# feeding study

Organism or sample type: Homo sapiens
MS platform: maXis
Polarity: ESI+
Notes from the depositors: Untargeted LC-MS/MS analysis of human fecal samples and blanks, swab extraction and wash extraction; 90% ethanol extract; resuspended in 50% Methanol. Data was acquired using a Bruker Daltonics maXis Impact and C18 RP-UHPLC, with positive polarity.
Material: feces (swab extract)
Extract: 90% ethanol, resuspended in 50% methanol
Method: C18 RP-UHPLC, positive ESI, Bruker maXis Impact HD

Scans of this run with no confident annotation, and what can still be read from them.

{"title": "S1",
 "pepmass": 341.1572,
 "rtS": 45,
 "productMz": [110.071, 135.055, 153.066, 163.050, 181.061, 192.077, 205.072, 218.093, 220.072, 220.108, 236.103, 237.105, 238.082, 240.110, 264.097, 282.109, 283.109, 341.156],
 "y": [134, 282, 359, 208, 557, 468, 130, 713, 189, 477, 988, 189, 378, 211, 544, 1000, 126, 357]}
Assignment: Not annotated.

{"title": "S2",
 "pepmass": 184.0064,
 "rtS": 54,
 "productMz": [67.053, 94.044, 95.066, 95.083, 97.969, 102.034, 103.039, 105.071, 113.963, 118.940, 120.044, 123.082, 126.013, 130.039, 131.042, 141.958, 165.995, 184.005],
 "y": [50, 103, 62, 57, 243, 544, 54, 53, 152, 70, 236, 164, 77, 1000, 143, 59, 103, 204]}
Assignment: The ion is C7H6NO3S+.

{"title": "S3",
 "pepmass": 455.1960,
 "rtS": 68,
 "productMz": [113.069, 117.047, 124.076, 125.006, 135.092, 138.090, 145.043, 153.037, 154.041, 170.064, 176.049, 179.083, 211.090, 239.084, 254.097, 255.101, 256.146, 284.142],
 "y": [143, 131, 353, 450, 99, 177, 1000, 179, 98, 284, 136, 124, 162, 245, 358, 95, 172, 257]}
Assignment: Tentative composition C20H31N4O6S+.
Assigned peaks: 284.142 C13H22N3O2S+ | 254.097 C11H16N3O2S+ | 153.037 C8H9OS+ | 145.043 C5H9N2OS+ | 138.090 C8H12NO+ | 135.092 C8H11N2+ | 124.076 C7H10NO+ | 117.047 C4H9N2S+ | 113.069 C5H9N2O+

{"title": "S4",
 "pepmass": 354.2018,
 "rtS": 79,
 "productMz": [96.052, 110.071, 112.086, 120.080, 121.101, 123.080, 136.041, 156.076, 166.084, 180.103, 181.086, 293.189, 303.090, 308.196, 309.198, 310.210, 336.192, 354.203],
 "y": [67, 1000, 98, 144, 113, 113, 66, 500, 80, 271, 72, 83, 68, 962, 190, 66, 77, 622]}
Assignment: Tentative composition C17H28N3O5+.
Assigned peaks: 354.203 C17H28N3O5+ precursor | 336.192 C17H26N3O4+ loss of H2O | 310.210 C16H28N3O3+ loss of CO2 | 308.196 C16H26N3O3+ loss of CH2O2 | 293.189 C16H25N2O3+ loss of CH3NO2 | 181.086 C10H13O3+ | 180.103 C10H14NO2+ | 156.076 C6H10N3O2+ | 136.041 C7H6NO2+ | 123.080 C8H11O+ | 121.101 C9H13+ | 120.080 C8H10N+ | 112.086 C5H10N3+ | 110.071 C5H8N3+
Structure candidates for C17H27N3O5 [M+H]+, most likely first: O=C(O)CCCCCCCCCC(=O)NC(Cc1cnc[nH]1)C(=O)O (in silico) 12% | CCCCCC1OC(O)CC1n1cnc(CC(NC(C)=O)C(=O)O)c1 10% | other 78%

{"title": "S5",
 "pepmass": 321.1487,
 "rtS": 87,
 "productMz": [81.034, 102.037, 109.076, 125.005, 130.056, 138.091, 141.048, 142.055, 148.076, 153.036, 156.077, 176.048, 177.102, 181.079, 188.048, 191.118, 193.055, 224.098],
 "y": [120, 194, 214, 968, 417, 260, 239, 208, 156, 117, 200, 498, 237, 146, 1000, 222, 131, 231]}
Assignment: Candidate ion formulas, none certain: C13H25N2O5S+, score 0.33.

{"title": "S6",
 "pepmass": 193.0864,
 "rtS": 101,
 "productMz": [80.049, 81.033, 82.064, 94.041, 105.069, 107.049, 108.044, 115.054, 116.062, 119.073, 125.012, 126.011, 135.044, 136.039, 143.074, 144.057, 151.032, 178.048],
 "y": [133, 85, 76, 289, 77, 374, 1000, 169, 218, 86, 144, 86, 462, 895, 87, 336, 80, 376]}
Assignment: Tentative composition C11H13O3+. Much of the strong signal is not assigned to this ion.

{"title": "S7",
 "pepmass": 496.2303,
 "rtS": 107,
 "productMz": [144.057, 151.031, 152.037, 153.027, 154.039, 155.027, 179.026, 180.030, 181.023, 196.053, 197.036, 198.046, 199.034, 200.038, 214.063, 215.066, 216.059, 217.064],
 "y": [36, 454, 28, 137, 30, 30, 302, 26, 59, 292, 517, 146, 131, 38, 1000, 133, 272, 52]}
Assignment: Candidate ion formulas, none certain: C21H39NO10P+, score 0.10.

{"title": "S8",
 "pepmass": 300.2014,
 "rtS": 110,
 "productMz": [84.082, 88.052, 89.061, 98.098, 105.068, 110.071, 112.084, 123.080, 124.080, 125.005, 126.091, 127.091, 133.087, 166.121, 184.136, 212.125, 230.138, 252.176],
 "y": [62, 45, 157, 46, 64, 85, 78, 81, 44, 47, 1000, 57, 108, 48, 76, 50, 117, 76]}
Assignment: Small ions: 89.061 C4H9O2+, 84.082 C5H10N+. Commonly read as 89.061 (polyethylene glycol unit), though other structures fit.
